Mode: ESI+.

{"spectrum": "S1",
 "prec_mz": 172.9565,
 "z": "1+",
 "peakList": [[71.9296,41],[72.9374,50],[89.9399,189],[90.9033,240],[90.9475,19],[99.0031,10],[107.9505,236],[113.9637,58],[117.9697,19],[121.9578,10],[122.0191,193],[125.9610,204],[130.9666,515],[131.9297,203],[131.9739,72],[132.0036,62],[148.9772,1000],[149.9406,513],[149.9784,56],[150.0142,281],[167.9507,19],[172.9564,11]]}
Likely inorganic or metal-containing ion. Observed at 5.3 min.

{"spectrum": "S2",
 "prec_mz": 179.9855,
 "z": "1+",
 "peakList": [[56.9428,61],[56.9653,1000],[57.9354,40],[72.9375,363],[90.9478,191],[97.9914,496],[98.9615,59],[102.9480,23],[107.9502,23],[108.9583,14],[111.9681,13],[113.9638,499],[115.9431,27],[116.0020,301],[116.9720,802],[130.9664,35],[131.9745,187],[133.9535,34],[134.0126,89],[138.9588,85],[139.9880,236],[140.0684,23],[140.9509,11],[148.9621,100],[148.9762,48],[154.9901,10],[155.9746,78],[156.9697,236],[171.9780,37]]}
Likely inorganic or metal-containing ion. Observed at 5.4 min.

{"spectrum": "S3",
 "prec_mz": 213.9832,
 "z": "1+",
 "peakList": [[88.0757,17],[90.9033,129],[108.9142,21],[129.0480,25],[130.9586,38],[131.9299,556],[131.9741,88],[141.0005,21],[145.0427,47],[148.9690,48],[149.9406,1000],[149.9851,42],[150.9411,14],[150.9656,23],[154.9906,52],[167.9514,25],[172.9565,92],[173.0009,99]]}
Likely inorganic or metal-containing ion. Observed at 5.4 min.

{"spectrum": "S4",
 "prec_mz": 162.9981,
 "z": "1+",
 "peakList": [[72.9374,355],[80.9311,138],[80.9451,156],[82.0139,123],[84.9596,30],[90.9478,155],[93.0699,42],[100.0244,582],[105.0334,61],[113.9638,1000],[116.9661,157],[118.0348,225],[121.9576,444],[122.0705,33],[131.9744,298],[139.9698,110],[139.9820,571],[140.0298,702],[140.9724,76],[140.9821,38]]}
Likely inorganic or metal-containing ion. Observed at 5.2 min.

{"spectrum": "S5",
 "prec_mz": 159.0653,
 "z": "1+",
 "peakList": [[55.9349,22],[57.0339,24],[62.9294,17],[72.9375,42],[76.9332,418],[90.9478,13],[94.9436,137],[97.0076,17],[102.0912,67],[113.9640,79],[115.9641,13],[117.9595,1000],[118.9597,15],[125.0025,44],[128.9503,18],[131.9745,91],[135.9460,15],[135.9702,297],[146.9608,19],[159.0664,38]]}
Likely inorganic or metal-containing ion. Observed at 5.3 min.

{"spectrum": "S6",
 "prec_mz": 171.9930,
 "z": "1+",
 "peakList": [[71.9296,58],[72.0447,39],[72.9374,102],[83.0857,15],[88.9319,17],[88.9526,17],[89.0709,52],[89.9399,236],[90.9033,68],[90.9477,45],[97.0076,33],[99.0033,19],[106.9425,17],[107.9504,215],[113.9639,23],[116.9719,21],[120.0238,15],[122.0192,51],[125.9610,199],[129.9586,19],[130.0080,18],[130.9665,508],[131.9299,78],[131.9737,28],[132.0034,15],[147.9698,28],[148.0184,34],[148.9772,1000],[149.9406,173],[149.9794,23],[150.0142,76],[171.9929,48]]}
Likely inorganic or metal-containing ion. Observed at 5.3 min.

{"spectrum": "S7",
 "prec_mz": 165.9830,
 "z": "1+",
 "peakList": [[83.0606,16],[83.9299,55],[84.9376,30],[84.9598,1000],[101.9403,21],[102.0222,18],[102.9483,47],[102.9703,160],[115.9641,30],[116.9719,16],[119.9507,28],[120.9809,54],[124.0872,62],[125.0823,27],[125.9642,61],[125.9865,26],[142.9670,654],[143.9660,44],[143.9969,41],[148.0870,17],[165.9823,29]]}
Likely inorganic or metal-containing ion. Observed at 5.3 min.

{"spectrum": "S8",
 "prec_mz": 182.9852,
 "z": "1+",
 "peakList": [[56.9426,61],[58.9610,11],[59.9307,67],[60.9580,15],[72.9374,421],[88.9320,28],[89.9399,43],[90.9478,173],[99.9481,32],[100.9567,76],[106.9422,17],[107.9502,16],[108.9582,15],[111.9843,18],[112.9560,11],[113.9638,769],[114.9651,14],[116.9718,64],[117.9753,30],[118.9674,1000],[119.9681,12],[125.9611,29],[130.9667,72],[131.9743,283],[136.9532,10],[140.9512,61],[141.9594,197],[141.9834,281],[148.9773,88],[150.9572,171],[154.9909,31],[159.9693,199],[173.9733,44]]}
Likely inorganic or metal-containing ion. Observed at 5.3 min.

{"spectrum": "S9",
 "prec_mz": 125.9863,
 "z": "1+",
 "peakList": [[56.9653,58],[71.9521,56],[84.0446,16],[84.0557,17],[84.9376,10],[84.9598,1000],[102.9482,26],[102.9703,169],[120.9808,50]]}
Likely calcium adduct ion: CaC3H4NO2+. Observed at 5.2 min.

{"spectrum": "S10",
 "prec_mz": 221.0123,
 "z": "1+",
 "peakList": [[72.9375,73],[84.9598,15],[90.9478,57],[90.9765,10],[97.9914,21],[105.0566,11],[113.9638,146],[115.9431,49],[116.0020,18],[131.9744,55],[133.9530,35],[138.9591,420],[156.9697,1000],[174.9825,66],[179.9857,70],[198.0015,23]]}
Likely inorganic or metal-containing ion. Observed at 5.4 min.

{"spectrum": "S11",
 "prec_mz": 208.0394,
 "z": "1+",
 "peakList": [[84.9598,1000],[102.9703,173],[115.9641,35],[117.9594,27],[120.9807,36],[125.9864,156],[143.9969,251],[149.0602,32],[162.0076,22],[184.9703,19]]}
Likely calcium adduct ion: CaC7H10N3O2+. Observed at 5.2 min.

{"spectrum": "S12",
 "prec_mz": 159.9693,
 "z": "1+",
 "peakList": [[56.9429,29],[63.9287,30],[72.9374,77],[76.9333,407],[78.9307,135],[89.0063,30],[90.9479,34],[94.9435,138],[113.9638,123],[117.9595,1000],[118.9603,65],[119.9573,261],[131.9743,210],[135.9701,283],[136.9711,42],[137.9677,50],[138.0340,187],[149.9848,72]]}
Likely inorganic or metal-containing ion. Observed at 5.3 min.

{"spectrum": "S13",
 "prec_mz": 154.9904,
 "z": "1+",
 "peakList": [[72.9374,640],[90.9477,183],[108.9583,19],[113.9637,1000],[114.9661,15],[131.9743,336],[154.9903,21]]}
Likely inorganic or metal-containing ion. Observed at 5.4 min.

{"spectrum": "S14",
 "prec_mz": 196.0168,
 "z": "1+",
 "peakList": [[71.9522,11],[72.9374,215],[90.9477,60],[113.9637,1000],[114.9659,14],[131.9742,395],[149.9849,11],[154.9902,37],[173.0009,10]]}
Likely inorganic or metal-containing ion. Observed at 5.2 min.

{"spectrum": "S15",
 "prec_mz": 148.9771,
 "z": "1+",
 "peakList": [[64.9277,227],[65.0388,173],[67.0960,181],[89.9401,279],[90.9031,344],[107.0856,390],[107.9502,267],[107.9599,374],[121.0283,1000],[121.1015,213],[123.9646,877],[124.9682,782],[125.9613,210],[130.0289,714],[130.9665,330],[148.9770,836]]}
Likely inorganic or metal-containing ion. Observed at 5.2 min.

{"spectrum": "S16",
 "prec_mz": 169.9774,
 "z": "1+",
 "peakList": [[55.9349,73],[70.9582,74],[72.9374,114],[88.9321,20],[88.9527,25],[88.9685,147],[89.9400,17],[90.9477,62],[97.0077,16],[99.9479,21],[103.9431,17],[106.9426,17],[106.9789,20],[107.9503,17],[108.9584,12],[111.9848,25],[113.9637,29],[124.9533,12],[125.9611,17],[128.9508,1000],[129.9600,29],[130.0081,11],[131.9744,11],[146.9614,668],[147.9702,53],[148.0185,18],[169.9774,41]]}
Likely inorganic or metal-containing ion. Observed at 5.3 min.

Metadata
Acquired on: Q Exactive
Method: C18 reversed-phase UHPLC, Q Exactive, LC-MS/MS
Run type: blank
Data set: ONR - Primary - Standards
